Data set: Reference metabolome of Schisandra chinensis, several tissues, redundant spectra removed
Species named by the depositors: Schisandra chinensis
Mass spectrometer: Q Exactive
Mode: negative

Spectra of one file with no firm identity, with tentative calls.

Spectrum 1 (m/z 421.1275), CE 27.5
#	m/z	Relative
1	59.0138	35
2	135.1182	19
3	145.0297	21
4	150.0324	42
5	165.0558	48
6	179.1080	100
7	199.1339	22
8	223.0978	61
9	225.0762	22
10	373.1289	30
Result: Small ions: 135.1182 C10H15-, 59.0138 C2H3O2-.

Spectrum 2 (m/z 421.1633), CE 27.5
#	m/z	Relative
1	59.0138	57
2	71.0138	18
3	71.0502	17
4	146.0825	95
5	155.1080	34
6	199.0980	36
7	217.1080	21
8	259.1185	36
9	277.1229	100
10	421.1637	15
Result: Small ions: 155.1080 C9H15O2-, 146.0825 C6H12NO3-, 71.0502 C4H7O-, 71.0138 C3H3O2-, 59.0138 C2H3O2-.

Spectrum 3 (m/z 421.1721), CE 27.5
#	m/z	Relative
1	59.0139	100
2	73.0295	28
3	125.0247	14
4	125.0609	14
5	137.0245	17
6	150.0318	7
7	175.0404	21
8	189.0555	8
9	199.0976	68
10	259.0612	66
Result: Best ion formula, uncertain: C18H29O11-.
Peaks: 59.0139: C2H3O2-; 73.0295: C3H5O2-; 125.0247: C6H5O3-; 125.0609: C7H9O2-; 137.0245: C7H5O3-; 175.0404: C10H7O3-; 189.0555: C11H9O3-; 199.0976: C10H15O4-

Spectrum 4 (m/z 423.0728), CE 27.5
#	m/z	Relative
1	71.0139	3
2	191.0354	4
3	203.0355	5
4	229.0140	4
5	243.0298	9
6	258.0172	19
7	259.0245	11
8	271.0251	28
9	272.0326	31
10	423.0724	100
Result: Tentatively O=c1oc2cc(O)c3c(c2c2cc(O)c(O)cc12)OC(c1ccc(O)c(O)c1)C(O)C3 or a related isomer (C22H16O9, [M-H]-).
Candidates for C22H16O9 [M-H]-, with the chance of each: O=c1oc2cc(O)c3c(c2c2cc(O)c(O)cc12)OC(c1ccc(O)c(O)c1)C(O)C3 (0.39); other (0.61)
Peaks: 71.0139: C3H3O2-; 191.0354: C10H7O4-; 203.0355: C11H7O4-; 243.0298: C13H7O5-; 259.0245: C13H7O6-; 272.0326: C14H8O6-•; 423.0724: precursor

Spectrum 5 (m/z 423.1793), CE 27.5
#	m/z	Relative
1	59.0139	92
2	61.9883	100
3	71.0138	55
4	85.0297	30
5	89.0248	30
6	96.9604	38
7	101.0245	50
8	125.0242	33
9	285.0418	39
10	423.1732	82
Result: Small ions: 125.0242 C6H5O3-, 101.0245 C4H5O3-, 89.0248 C3H5O3-, 85.0297 C4H5O2-, 71.0138 C3H3O2-, 59.0139 C2H3O2-. Possible markers: 89.0248 (lactate).

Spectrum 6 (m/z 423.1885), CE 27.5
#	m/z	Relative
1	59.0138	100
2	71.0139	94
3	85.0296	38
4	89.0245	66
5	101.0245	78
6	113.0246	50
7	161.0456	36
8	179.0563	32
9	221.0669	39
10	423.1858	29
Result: Likely formula C18H32O11 ([M-H]-, ion C18H31O11-).
Peaks: 59.0138: C2H3O2-; 71.0139: C3H3O2-; 85.0296: C4H5O2-; 89.0245: C3H5O3-; 101.0245: C4H5O3-; 113.0246: C5H5O3-; 161.0456: C6H9O5-; 179.0563: C6H11O6-; 221.0669: C8H13O7-; 423.1858: precursor

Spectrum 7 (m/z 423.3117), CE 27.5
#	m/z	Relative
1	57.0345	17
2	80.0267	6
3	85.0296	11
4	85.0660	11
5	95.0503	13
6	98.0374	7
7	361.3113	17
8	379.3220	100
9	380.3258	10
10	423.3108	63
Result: Likely formula C25H44O5 ([M-H]-, ion C25H43O5-).
Peaks: 57.0345: C3H5O-; 85.0296: C4H5O2-; 85.0660: C5H9O-; 95.0503: C6H7O-; 361.3113: C24H41O2-; 379.3220: C24H43O3-; 423.3108: precursor

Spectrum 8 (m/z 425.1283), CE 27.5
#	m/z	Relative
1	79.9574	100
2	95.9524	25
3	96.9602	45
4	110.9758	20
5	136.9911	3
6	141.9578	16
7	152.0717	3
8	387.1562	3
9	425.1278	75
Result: Formula candidates: C20H25O8S- 0.16.

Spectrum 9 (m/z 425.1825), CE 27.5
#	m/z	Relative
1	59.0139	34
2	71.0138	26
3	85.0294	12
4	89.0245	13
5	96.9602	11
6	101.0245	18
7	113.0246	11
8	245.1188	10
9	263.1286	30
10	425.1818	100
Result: Likely formula C21H30O9 ([M-H]-, ion C21H29O9-).
Peaks: 59.0139: C2H3O2-; 71.0138: C3H3O2-; 85.0294: C4H5O2-; 89.0245: C3H5O3-; 101.0245: C4H5O3-; 113.0246: C5H5O3-; 245.1188: C15H17O3-; 263.1286: C15H19O4-; 425.1818: precursor

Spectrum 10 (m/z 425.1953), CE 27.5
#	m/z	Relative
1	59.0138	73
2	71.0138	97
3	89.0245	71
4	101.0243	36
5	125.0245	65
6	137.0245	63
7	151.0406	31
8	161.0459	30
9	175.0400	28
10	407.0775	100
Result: Small ions: 161.0459 C6H9O5-, 125.0245 C6H5O3-, 101.0243 C4H5O3-, 89.0245 C3H5O3-, 71.0138 C3H3O2-, 59.0138 C2H3O2-. Possible markers: 161.0459 (hexose fragment), 89.0245 (lactate).

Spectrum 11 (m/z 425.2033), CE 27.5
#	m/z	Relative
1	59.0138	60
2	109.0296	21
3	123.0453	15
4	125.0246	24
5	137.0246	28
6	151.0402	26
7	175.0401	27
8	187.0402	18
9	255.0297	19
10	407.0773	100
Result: Small ions: 125.0246 C6H5O3-, 123.0453 C7H7O2-, 109.0296 C6H5O2-, 59.0138 C2H3O2-.

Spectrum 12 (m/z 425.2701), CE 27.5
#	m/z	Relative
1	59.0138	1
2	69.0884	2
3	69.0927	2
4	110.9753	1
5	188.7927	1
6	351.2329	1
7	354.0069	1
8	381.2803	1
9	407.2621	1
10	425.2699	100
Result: Best ion formula, uncertain: C27H37O4-.

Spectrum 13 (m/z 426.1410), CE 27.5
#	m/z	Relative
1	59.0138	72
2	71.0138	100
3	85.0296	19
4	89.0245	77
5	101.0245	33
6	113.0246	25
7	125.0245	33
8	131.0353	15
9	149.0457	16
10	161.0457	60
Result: Tentatively Vicianin, N#CC(OC1OC(COC2OCC(O)C(O)C2O)C(O)C(O)C1O)c1ccccc1 or a related isomer (C19H25NO10, [M-H]-). Class: Organooxygen compounds.
Candidates for C19H25NO10 [M-H]-, with the chance of each: Vicianin, N#CC(OC1OC(COC2OCC(O)C(O)C2O)C(O)C(O)C1O)c1ccccc1 (0.26); N#CC(OC1OC(COC2OCC(O)(CO)C2O)C(O)C(O)C1O)c1ccccc1 (0.07); other (0.67)
Peaks: 59.0138: C2H3O2-; 71.0138: C3H3O2-; 85.0296: C4H5O2-; 89.0245: C3H5O3-; 101.0245: C4H5O3-; 113.0246: C5H5O3-; 125.0245: C6H5O3-; 131.0353: C5H7O4-; 149.0457: C5H9O5-; 161.0457: C6H9O5-

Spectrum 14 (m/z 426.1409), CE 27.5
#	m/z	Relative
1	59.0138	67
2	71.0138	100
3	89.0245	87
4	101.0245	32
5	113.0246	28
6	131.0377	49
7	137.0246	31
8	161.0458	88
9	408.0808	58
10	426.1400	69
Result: Tentatively Vicianin, N#CC(OC1OC(COC2OCC(O)C(O)C2O)C(O)C(O)C1O)c1ccccc1 or a related isomer (C19H25NO10, [M-H]-). Class: Organooxygen compounds.
Candidates for C19H25NO10 [M-H]-, with the chance of each: Vicianin, N#CC(OC1OC(COC2OCC(O)C(O)C2O)C(O)C(O)C1O)c1ccccc1 (0.25); N#CC(OC1OC(COC2OCC(O)(CO)C2O)C(O)C(O)C1O)c1ccccc1 (0.07); other (0.68)
Peaks: 59.0138: C2H3O2-; 71.0138: C3H3O2-; 89.0245: C3H5O3-; 101.0245: C4H5O3-; 113.0246: C5H5O3-; 131.0377: C8H5NO-•; 137.0246: C7H5O3-; 161.0458: C6H9O5-; 426.1400: precursor

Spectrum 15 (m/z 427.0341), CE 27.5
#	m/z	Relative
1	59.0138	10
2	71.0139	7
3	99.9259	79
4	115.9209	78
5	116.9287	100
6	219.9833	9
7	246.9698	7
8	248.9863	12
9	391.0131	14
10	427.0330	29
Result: Reads as inorganic or metal-containing ion.

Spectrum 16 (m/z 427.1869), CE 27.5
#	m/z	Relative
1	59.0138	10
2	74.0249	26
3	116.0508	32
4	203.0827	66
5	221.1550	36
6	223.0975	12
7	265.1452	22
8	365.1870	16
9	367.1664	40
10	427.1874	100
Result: Best ion formula, uncertain: C23H27N2O6-.
Peaks: 59.0138: C2H3O2-; 74.0249: C2H4NO2-; 116.0508: C8H6N-; 203.0827: C11H11N2O2-; 221.1550: C14H21O2-; 223.0975: C12H15O4-; 265.1452: C15H21O4-; 365.1870: C22H25N2O3-; 367.1664: C21H23N2O4-; 427.1874: precursor

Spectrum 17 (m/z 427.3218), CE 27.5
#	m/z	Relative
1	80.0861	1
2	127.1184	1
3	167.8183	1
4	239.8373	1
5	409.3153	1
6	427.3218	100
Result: Likely formula C28H44O3 ([M-H]-, ion C28H43O3-).

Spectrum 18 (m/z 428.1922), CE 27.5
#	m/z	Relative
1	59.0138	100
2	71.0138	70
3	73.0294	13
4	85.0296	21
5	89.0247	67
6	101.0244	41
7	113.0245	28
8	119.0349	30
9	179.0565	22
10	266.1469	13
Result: Formula candidates: C20H30NO9- 0.86. Assuming C20H30NO9-: fragment formulas: 179.0565 C6H11O6-, 119.0349 C4H7O4-, 113.0245 C5H5O3-, 101.0244 C4H5O3-, 89.0247 C3H5O3-, 85.0296 C4H5O2-, 73.0294 C3H5O2-, 71.0138 C3H3O2-, 59.0138 C2H3O2-.

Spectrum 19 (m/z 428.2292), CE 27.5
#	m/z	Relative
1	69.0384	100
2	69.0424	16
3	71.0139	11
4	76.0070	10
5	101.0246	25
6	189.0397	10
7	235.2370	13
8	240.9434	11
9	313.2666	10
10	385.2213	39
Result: Small ions: 101.0246 C4H5O3-, 71.0139 C3H3O2-.

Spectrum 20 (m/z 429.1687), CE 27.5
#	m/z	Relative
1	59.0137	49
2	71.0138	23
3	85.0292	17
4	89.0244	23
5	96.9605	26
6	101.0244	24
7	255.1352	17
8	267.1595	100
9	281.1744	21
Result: Small ions: 101.0244 C4H5O3-, 89.0244 C3H5O3-, 85.0292 C4H5O2-, 71.0138 C3H3O2-, 59.0137 C2H3O2-. Possible markers: 89.0244 (lactate).

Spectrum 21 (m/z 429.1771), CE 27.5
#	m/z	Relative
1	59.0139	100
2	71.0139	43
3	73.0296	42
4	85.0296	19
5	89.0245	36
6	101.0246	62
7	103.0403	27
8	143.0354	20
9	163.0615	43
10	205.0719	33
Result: [M-H]- of C20H30O10; probably 2-Phenylethyl D-rutinoside, CC1OC(OCC2OC(OCCc3ccccc3)C(O)C(O)C2O)C(O)C(O)C1O or a near isomer.
Candidates for C20H30O10 [M-H]-, with the chance of each: 2-Phenylethyl D-rutinoside, CC1OC(OCC2OC(OCCc3ccccc3)C(O)C(O)C2O)C(O)C(O)C1O (0.36); other (0.64)
Peaks: 59.0139: C2H3O2-; 71.0139: C3H3O2-; 73.0296: C3H5O2-; 85.0296: C4H5O2-; 89.0245: C3H5O3-; 101.0246: C4H5O3-; 103.0403: C4H7O3-; 143.0354: C6H7O4-; 163.0615: C6H11O5-; 205.0719: C8H13O6-

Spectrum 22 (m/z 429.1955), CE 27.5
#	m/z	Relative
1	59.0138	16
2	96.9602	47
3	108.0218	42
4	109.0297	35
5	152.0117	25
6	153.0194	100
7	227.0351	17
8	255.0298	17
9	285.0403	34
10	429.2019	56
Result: Formula candidates: C21H33O7S- 0.76. The first would be C21H34O7S as [M-H]-. Assuming C21H33O7S-: assigned ions: 227.0351 C13H7O4-, 153.0194 C7H5O4-, 109.0297 C6H5O2-, 96.9602 HO4S-, 59.0138 C2H3O2-.

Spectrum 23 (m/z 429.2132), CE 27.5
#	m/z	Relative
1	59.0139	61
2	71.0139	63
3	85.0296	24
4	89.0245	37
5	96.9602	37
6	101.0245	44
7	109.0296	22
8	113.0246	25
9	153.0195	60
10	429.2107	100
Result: Formula candidates: C21H33O9- 0.90. The first would be C21H34O9 as [M-H]-. Assuming C21H33O9-: main product ions: 153.0195 C7H5O4-, 113.0246 C5H5O3-, 109.0296 C6H5O2-, 101.0245 C4H5O3-, 89.0245 C3H5O3-, 85.0296 C4H5O2-, 71.0139 C3H3O2-, 59.0139 C2H3O2-.

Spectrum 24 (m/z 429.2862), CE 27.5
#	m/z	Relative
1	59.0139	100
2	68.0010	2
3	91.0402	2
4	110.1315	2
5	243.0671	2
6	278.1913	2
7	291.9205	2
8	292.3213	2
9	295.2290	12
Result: Best ion formula, uncertain: C23H41O7-.
Peaks: 59.0139: C2H3O2-; 295.2290: C18H31O3-

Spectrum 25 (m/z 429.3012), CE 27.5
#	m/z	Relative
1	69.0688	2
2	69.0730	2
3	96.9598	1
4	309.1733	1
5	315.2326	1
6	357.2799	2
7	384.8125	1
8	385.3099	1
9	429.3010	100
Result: Best ion formula, uncertain: C27H41O4-.

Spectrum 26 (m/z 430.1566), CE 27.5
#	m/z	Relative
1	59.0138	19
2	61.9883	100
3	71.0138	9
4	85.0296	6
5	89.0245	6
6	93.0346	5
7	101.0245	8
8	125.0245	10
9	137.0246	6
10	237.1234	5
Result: Small ions: 125.0245 C6H5O3-, 101.0245 C4H5O3-, 89.0245 C3H5O3-, 85.0296 C4H5O2-, 71.0138 C3H3O2-, 59.0138 C2H3O2-.

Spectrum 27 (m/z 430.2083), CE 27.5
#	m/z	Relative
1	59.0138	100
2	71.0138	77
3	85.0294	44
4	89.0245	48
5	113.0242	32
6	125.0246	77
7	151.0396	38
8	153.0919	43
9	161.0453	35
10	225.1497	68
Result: Best ion formula, uncertain: C20H32NO9-.
Peaks: 59.0138: C2H3O2-; 71.0138: C3H3O2-; 85.0294: C4H5O2-; 89.0245: C3H5O3-; 113.0242: C5H5O3-; 125.0246: C6H5O3-; 151.0396: C8H7O3-; 153.0919: C9H13O2-; 161.0453: C6H9O5-; 225.1497: C13H21O3-

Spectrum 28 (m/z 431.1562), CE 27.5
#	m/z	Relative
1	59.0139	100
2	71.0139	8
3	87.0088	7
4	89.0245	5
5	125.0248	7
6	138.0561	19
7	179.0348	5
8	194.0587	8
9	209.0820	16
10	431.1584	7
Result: Tentatively Syringin, COc1cc(C=CCO)cc(OC)c1OC1OC(CO)C(O)C(O)C1O or a related isomer (C17H24O9, [M+CH3COO]-). Class: Organooxygen compounds.
Candidates for C17H24O9 [M+CH3COO]-, with the chance of each: Syringin, COc1cc(C=CCO)cc(OC)c1OC1OC(CO)C(O)C(O)C1O (0.70); COc1ccc(C=CCO)c(OC)c1OC1OC(CO)C(O)C(O)C1O (0.05); COc1cc(C=CCO)c(OC)c(OC2OC(CO)C(O)C(O)C2O)c1 (0.04); other (0.21)
Peaks: 59.0139: C2H3O2-; 71.0139: C3H3O2-; 87.0088: C3H3O3-; 89.0245: C3H5O3-; 125.0248: C6H5O3-; 179.0348: C9H7O4-; 209.0820: C11H13O4-; 431.1584: precursor

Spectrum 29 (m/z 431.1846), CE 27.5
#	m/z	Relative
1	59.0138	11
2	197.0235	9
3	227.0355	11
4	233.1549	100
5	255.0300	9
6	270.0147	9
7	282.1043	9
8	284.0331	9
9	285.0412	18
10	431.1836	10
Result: Best ion formula, uncertain: C21H32ClO7-.
Peaks: 59.0138: C2H3O2-; 197.0235: C6H10ClO5-; 233.1549: C15H21O2-; 431.1836: precursor

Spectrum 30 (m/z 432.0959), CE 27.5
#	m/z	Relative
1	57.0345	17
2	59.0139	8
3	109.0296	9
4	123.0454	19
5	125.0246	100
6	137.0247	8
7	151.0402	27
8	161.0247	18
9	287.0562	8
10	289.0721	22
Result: Small ions: 125.0246 C6H5O3-, 123.0454 C7H7O2-, 109.0296 C6H5O2-, 59.0139 C2H3O2-, 57.0345 C3H5O-.

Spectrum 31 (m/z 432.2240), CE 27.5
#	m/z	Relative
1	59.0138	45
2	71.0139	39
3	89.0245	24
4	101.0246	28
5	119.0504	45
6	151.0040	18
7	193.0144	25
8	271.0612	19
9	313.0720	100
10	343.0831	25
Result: Best ion formula, uncertain: C20H34NO9-.
Peaks: 59.0138: C2H3O2-; 71.0139: C3H3O2-; 89.0245: C3H5O3-; 101.0246: C4H5O3-; 119.0504: C8H7O-; 193.0144: C9H5O5-

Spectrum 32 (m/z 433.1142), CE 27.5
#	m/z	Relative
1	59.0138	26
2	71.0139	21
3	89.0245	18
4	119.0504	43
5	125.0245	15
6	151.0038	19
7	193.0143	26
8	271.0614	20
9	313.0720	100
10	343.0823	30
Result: [M-H]- of C21H22O10; probably 8-C-Glucosylnaringenin, O=C1CC(c2ccc(O)cc2)Oc2c1c(O)cc(O)c2C1OC(CO)C(O)C(O)C1O or a near isomer. Class: Flavonoids.
Candidates for C21H22O10 [M-H]-, with the chance of each: Hemiphloin, O=C1CC(c2ccc(O)cc2)Oc2cc(O)c(C3OC(CO)C(O)C(O)C3O)c(O)c21 (0.17); 8-C-Glucosylnaringenin, O=C1CC(c2ccc(O)cc2)Oc2c1c(O)cc(O)c2C1OC(CO)C(O)C(O)C1O (0.13); other (0.70)
Peaks: 59.0138: C2H3O2-; 71.0139: C3H3O2-; 89.0245: C3H5O3-; 119.0504: C8H7O-; 125.0245: C6H5O3-; 193.0143: C9H5O5-; 271.0614: C15H11O5-; 313.0720: C17H13O6-; 343.0823: C18H15O7-

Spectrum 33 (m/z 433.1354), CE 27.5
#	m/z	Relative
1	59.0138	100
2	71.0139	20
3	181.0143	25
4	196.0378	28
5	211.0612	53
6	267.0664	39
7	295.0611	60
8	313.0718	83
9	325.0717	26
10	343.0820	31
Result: Tentatively 1-O-(3,4,5-Trimethoxybenzoyl)-b-D-glucopyranoside, COc1cc(C(=O)OC2OC(CO)C(O)C(O)C2O)cc(OC)c1OC or a related isomer (C16H22O10, [M+CH3COO]-).
Peaks: 59.0138: C2H3O2-; 71.0139: C3H3O2-; 181.0143: C8H5O5-; 196.0378: C9H8O5-•; 211.0612: C10H11O5-; 267.0664: C16H11O4-; 313.0718: C17H13O6-; 343.0820: C18H15O7-

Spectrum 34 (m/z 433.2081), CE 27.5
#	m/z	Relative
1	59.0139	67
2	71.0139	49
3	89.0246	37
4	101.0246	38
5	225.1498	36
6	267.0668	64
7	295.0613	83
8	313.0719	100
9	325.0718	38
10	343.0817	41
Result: Ion formula C20H33O10-; adduct and structure open.
